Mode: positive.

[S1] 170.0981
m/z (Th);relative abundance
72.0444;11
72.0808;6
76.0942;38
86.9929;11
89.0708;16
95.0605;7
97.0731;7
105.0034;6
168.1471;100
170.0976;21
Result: By mass alone: 72.0808 C4H10N+. The spectrum may be mixed. Retention time: 0.8 min. CE 40.

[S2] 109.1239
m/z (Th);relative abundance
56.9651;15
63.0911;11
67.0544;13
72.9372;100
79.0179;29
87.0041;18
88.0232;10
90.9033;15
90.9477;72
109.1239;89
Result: No annotation. The spectrum may be mixed. Retention time: 0.4 min. CE 40.

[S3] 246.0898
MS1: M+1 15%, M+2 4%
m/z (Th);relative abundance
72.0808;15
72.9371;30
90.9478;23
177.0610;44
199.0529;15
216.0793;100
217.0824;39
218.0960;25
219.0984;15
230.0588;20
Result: Neutral losses: CO to 218.0960, CH2O to 216.0793. By mass alone: 72.0808 C4H10N+. Retention time: 0.8 min. CE 40.

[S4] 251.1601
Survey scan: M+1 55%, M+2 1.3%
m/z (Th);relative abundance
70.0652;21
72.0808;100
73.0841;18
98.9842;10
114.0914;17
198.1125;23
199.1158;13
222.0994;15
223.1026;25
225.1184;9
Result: By mass alone: 114.0914 C6H12NO+, 72.0808 C4H10N+, 70.0652 C4H8N+. Retention time: 0.7 min. CE 40.

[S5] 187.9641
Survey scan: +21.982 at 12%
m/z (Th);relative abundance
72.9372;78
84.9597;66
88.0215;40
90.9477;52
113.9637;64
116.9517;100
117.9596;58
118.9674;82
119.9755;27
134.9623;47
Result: Likely inorganic or metal-containing ion. Retention time: 0.4 min. CE 40.

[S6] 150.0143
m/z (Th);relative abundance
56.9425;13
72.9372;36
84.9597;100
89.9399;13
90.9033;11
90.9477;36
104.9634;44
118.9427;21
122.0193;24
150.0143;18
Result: Likely inorganic or metal-containing ion. The spectrum may be mixed. Retention time: 0.6 min. CE 40.

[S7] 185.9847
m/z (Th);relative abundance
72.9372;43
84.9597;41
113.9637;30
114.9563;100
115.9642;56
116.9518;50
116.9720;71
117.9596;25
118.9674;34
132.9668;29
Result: Likely inorganic or metal-containing ion. The spectrum may be mixed. Retention time: 0.5 min. CE 40.

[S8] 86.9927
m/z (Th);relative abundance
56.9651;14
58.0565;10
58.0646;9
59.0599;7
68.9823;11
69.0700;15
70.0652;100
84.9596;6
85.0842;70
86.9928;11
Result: Neutral losses: H2O to 68.9823. Retention time: 0.8 min. CE 40.

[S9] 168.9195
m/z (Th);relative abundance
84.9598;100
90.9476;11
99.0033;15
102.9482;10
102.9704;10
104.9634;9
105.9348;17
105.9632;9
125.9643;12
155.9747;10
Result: Likely inorganic or metal-containing ion. The spectrum may be mixed. Retention time: 0.4 min. CE 40.

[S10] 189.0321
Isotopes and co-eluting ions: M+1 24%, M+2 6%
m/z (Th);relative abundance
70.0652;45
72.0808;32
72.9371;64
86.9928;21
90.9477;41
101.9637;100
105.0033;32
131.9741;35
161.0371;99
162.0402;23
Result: Reads as iron adduct ion (FeC5H13N2O2+). Retention time: 0.7 min. CE 40.

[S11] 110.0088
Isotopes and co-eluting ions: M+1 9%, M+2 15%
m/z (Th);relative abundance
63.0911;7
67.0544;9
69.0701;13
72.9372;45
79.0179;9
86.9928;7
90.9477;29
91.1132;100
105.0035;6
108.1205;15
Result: No annotation. Retention time: 0.7 min. CE 40.

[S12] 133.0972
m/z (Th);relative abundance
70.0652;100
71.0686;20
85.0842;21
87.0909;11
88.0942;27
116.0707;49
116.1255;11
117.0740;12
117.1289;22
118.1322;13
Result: Neutral losses: NH3 to 116.0707. By mass alone: 116.0707 C5H10NO2+, 70.0652 C4H8N+. The spectrum may be mixed. Retention time: 0.8 min. CE 40.

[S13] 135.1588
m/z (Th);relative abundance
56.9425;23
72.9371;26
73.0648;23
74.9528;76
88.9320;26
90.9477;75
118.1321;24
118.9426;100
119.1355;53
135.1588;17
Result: Unassigned. The spectrum may be mixed. Retention time: 0.7 min. CE 40.

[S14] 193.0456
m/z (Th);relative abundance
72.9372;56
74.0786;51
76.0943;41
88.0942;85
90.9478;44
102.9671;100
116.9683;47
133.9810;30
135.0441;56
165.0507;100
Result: Neutral losses: CO to 165.0507. Retention time: 0.7 min. CE 40.

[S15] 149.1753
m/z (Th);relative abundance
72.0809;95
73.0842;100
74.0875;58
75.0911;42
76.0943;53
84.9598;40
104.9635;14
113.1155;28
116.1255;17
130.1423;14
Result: No confident match or formula. Retention time: 0.7 min. CE 40.

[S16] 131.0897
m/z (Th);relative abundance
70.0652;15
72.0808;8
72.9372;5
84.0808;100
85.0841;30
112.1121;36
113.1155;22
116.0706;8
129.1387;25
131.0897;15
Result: Unassigned. The spectrum may be mixed. Retention time: 0.8 min. CE 40.

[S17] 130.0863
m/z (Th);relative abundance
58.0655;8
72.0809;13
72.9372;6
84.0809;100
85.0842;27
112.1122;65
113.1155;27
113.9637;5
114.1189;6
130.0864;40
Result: Neutral losses: CH2O2 to 84.0809. By mass alone: 84.0809 C5H10N+, 72.0809 C4H10N+, 58.0655 C3H8N+. The spectrum may be mixed. Retention time: 0.7 min. CE 40.

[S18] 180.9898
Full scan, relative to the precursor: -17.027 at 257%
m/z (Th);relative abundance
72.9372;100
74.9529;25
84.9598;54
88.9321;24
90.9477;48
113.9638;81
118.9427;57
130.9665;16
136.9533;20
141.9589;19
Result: Likely inorganic or metal-containing ion. Retention time: 0.4 min. CE 40.

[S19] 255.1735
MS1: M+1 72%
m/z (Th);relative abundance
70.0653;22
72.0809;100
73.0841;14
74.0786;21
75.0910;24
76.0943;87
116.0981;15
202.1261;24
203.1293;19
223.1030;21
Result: Not annotated. Retention time: 0.7 min. CE 40.

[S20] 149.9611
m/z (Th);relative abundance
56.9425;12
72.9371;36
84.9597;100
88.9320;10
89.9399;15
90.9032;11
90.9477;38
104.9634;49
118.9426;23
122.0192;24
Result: Likely inorganic or metal-containing ion. The spectrum may be mixed. Retention time: 0.6 min. CE 40.

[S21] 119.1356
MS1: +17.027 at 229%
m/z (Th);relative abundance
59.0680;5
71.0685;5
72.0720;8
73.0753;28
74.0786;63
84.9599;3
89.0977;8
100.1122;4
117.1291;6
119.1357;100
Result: Neutral losses: C2H7N to 74.0786. Retention time: 0.8 min. CE 40.

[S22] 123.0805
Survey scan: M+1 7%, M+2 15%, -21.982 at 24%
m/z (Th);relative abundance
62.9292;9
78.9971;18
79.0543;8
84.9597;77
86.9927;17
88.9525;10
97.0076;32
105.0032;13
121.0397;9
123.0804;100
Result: Ion C8H11O+, likely [M+H]+ of C8H10O; structure open. Retention time: 0.4 min. CE 40.

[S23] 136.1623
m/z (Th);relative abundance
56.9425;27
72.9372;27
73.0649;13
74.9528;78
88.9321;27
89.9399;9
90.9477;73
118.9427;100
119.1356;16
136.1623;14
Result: Unknown. The spectrum may be mixed. Retention time: 0.7 min. CE 40.

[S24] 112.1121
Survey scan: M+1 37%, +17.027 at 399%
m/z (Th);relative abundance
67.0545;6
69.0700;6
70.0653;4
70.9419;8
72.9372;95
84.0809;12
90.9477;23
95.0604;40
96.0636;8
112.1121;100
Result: Neutral losses: C2H4 to 84.0809. By mass alone: 84.0809 C5H10N+, 69.0700 C5H9+, 67.0545 C5H7+. Retention time: 0.7 min. CE 40.

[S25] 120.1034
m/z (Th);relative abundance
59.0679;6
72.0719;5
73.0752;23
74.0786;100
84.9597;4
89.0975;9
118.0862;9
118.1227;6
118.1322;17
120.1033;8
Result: By mass alone: 118.0862 C5H12NO2+. The spectrum may be mixed. Retention time: 0.8 min. CE 40.

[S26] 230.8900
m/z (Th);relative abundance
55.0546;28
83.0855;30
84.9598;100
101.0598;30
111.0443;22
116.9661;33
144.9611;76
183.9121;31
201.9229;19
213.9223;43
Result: No annotation. Retention time: 0.6 min. CE 40.

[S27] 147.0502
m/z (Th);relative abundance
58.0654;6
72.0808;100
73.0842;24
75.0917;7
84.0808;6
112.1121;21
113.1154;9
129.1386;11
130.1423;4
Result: Unassigned. The spectrum may be mixed. Retention time: 0.7 min. CE 40.

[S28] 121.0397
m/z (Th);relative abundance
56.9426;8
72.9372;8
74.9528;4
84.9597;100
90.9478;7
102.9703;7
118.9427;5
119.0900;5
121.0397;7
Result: Ion formula C6H5N2O+; adduct and structure open. This ion alone may not settle the call. Some main peaks are unassigned, so the spectrum may be mixed. The spectrum may be mixed. Retention time: 0.4 min. CE 40.

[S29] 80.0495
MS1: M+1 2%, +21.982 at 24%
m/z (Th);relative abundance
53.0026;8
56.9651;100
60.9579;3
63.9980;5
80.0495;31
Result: Tentative composition C5H6N+. The call may need more than this one scan. Some main peaks are unassigned, so the spectrum may be mixed. Retention time: 0.6 min. CE 40.

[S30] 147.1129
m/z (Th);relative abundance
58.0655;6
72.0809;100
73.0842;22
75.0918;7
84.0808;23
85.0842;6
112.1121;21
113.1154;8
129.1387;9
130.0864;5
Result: Neutral losses: C2H5NO2 to 72.0809. By mass alone: 130.0864 C6H12NO2+, 84.0808 C5H10N+, 75.0918 C3H11N2+, 72.0809 C4H10N+, 58.0655 C3H8N+. The spectrum may be mixed. Retention time: 0.7 min. CE 40.

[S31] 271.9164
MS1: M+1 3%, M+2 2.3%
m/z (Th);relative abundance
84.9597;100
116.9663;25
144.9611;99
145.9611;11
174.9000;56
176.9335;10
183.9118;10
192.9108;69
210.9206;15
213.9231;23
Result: Likely inorganic or metal-containing ion. Retention time: 0.4 min. CE 40.

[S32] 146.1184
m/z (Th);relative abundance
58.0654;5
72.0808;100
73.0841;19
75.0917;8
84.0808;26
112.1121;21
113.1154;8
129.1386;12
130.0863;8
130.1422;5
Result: By mass alone: 130.0863 C6H12NO2+, 112.1121 C7H14N+, 84.0808 C5H10N+, 72.0808 C4H10N+. The spectrum may be mixed. Retention time: 0.8 min. CE 40.

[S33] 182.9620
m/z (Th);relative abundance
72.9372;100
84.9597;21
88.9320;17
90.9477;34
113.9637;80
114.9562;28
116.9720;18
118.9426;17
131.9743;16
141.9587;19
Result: Likely inorganic or metal-containing ion. The spectrum may be mixed. Retention time: 0.6 min. CE 40.

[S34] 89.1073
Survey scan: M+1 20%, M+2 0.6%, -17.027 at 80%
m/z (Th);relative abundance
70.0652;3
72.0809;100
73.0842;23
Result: Neutral losses: NH3 to 72.0809. By mass alone: 72.0809 C4H10N+. Retention time: 0.7 min. CE 40.

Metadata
Species: Caenorhabditis elegans
Extract: Unfractionated
Treatment: heat shock
Method: positive mode
Dataset: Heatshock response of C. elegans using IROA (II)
